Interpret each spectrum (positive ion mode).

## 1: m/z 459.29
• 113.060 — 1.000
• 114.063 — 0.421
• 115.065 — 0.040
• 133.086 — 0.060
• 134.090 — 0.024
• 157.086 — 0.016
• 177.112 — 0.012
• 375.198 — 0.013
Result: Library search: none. No confident formula. Small ions: 113.060 C6H9O2+. tR 404 s.

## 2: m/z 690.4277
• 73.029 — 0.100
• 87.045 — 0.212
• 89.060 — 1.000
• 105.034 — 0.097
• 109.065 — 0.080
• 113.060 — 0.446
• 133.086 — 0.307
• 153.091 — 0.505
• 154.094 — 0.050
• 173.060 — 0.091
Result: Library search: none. No confident formula. Small ions: 113.060 C6H9O2+, 109.065 C7H9O+, 89.060 C4H9O2+, 87.045 C4H7O2+, 73.029 C3H5O2+. tR 404 s.

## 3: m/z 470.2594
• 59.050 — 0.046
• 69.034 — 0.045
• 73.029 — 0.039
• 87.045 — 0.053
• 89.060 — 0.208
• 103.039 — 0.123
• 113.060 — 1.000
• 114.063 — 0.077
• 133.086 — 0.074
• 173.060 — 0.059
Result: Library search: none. No confident formula. Small ions: 113.060 C6H9O2+, 103.039 C4H7O3+, 89.060 C4H9O2+, 87.045 C4H7O2+. tR 405 s.

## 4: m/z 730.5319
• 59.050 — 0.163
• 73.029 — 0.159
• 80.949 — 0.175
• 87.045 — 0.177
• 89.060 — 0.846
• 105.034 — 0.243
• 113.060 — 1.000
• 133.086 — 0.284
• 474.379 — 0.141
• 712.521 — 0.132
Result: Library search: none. No confident formula. Small ions: 113.060 C6H9O2+, 89.060 C4H9O2+, 87.045 C4H7O2+, 73.029 C3H5O2+. tR 405 s.

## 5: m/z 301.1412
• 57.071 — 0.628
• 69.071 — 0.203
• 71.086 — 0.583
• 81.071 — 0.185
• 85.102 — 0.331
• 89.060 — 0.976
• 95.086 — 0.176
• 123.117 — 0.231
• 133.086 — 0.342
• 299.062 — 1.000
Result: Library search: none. No confident formula. Small ions: 123.117 C9H15+, 95.086 C7H11+, 89.060 C4H9O2+, 85.102 C6H13+, 81.071 C6H9+, 71.086 C5H11+, 69.071 C5H9+. tR 406 s.

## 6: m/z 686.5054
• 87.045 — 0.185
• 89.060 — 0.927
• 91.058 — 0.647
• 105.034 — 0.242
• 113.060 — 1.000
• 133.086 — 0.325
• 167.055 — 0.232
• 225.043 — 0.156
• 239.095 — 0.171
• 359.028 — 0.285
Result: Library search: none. No confident formula. Small ions: 113.060 C6H9O2+, 89.060 C4H9O2+, 87.045 C4H7O2+. tR 406 s.

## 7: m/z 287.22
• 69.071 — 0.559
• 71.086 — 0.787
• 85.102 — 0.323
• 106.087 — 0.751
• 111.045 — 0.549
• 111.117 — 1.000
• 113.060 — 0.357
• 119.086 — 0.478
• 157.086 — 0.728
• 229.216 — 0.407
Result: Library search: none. No confident formula. Small ions: 85.102 C6H13+, 71.086 C5H11+, 69.071 C5H9+. tR 406 s.

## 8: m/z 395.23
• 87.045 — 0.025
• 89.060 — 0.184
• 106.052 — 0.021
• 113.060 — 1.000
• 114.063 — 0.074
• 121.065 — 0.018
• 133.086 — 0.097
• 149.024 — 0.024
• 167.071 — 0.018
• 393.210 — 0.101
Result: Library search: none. No confident formula. Small ions: 113.060 C6H9O2+, 89.060 C4H9O2+. tR 407 s.

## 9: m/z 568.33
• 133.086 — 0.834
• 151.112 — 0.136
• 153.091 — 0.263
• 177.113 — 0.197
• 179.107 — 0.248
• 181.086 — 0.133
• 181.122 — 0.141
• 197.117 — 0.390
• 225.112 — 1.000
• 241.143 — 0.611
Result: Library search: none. No confident formula. tR 408 s.

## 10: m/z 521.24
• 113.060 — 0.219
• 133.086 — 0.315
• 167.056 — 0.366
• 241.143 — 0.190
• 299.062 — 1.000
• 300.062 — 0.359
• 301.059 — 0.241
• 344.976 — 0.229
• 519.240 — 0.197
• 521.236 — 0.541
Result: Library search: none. No confident formula. Small ions: 113.060 C6H9O2+. tR 408 s.

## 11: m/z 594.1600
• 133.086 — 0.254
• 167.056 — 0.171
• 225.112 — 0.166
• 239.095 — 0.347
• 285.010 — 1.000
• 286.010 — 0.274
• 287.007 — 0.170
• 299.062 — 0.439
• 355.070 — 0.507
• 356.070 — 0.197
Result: Likely siloxane background ion. tR 409 s.

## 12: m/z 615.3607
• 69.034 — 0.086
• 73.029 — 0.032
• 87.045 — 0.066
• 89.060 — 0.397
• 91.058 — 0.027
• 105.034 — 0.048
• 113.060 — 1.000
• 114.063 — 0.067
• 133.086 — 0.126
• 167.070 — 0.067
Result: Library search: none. No confident formula. Small ions: 113.060 C6H9O2+, 89.060 C4H9O2+, 87.045 C4H7O2+, 69.034 C4H5O+. tR 410 s.

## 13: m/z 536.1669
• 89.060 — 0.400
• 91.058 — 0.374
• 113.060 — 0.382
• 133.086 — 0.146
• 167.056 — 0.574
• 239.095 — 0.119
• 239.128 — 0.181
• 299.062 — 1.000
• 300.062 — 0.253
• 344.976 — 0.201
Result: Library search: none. No confident formula. Small ions: 113.060 C6H9O2+, 89.060 C4H9O2+. tR 410 s.

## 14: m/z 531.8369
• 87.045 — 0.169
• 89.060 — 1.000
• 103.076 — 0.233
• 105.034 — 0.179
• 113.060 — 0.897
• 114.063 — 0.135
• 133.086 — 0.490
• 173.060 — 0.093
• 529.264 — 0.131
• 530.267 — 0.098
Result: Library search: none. No confident formula. Small ions: 113.060 C6H9O2+, 103.076 C5H11O2+, 89.060 C4H9O2+, 87.045 C4H7O2+. tR 410 s.

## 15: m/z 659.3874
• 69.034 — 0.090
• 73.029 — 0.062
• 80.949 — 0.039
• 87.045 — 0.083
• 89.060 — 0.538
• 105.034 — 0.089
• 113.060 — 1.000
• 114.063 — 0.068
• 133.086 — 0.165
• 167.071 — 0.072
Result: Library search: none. No confident formula. Small ions: 113.060 C6H9O2+, 89.060 C4H9O2+, 87.045 C4H7O2+, 73.029 C3H5O2+, 69.034 C4H5O+. tR 411 s.

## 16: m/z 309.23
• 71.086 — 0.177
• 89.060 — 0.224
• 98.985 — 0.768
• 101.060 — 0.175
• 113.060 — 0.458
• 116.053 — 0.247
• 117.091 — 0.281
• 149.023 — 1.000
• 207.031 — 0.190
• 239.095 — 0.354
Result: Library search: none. No confident formula. Small ions: 117.091 C6H13O2+, 101.060 C5H9O2+, 89.060 C4H9O2+, 71.086 C5H11+. tR 411 s.

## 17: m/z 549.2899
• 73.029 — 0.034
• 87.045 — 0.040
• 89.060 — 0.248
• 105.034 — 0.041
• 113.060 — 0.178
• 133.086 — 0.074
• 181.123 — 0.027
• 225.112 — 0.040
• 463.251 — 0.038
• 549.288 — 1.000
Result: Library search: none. No confident formula. Small ions: 113.060 C6H9O2+, 89.060 C4H9O2+, 87.045 C4H7O2+, 73.029 C3H5O2+. tR 411 s.

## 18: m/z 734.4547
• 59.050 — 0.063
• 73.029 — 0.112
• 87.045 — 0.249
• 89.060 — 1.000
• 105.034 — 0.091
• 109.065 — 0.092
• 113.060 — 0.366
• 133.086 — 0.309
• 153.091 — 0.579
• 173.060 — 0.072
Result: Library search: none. No confident formula. Small ions: 113.060 C6H9O2+, 109.065 C7H9O+, 89.060 C4H9O2+, 87.045 C4H7O2+, 73.029 C3H5O2+. tR 412 s.

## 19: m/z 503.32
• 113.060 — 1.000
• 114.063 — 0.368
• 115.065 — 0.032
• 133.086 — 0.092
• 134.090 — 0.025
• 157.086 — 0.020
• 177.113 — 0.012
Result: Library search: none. No confident formula. Small ions: 113.060 C6H9O2+. tR 412 s.

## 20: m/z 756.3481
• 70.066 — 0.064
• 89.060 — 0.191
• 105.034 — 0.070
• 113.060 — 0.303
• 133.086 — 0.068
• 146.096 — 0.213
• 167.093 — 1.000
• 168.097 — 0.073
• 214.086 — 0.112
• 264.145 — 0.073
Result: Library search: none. No confident formula. Small ions: 146.096 C10H12N+, 113.060 C6H9O2+, 89.060 C4H9O2+, 70.066 C4H8N+. tR 412 s.

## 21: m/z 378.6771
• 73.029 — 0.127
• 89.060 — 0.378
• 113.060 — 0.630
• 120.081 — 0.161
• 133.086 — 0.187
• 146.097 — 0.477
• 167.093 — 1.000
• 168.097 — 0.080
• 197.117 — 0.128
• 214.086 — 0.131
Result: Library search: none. No confident formula. Small ions: 146.097 C10H12N+, 120.081 C8H10N+, 113.060 C6H9O2+, 89.060 C4H9O2+, 73.029 C3H5O2+. tR 413 s.

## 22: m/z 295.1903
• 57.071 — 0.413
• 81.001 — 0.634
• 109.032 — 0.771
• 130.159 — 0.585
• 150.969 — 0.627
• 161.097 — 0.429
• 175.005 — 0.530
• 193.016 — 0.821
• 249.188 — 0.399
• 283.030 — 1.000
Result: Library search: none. No confident formula. Small ions: 130.159 C8H20N+. tR 413 s.

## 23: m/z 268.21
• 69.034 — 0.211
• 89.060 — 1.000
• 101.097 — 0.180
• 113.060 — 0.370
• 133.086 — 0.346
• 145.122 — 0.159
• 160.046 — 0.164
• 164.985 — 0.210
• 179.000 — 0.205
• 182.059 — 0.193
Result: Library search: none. No confident formula. tR 413 s.

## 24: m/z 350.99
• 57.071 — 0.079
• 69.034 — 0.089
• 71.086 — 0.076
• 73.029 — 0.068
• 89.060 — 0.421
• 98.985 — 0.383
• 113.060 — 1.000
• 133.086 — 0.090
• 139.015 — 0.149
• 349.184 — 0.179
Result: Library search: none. No confident formula. Small ions: 113.060 C6H9O2+, 89.060 C4H9O2+, 73.029 C3H5O2+, 71.086 C5H11+, 69.034 C4H5O+. tR 414 s.

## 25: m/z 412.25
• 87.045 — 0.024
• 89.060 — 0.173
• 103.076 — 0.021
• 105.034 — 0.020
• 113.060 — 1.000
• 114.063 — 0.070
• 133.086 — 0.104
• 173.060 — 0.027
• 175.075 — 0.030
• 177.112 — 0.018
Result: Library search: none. No confident formula. Small ions: 113.060 C6H9O2+, 89.060 C4H9O2+. tR 415 s.

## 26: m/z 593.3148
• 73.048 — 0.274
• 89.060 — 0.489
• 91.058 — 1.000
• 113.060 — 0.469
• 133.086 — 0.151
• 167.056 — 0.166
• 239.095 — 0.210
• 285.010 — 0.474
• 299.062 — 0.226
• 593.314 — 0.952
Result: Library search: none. No confident formula. Small ions: 113.060 C6H9O2+, 89.060 C4H9O2+. tR 415 s.

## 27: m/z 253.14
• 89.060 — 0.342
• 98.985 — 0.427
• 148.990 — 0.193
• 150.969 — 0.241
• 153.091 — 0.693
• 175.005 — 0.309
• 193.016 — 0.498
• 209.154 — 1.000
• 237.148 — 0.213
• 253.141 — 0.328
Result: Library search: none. No confident formula. Small ions: 89.060 C4H9O2+. tR 415 s.

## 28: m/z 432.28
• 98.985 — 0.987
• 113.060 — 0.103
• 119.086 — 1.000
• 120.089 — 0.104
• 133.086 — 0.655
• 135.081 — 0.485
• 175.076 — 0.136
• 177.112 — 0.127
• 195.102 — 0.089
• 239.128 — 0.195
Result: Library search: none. No confident formula. Small ions: 135.081 C9H11O+, 119.086 C9H11+, 113.060 C6H9O2+. tR 415 s.

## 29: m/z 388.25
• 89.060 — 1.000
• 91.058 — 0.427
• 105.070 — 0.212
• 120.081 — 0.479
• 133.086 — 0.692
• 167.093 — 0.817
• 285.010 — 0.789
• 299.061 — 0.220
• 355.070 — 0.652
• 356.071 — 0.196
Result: Reads as magnesium adduct ion (MgC14H37N4O5Na+). tR 415 s.

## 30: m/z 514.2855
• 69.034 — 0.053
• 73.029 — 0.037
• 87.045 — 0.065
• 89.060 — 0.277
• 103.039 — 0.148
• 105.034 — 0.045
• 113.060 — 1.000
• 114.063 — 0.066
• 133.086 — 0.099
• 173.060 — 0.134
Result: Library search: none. No confident formula. Small ions: 113.060 C6H9O2+, 103.039 C4H7O3+, 89.060 C4H9O2+, 87.045 C4H7O2+, 69.034 C4H5O+. tR 416 s.

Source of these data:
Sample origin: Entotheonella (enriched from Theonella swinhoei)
Mass spectrometer: Q Exactive
Study design: Extracts of the marine sponge Theonella swinhoei (yellow chemotype) were compared with extracts of Entotheonella-enriched cell fractions obtained by differential centrifugation. The aim was to show which sponge natural products are associated with the Entotheonella symbiont.
Data set: Theonella swinhoei (yellow chemotype) and Entotheonella enriched cell fractions
Repository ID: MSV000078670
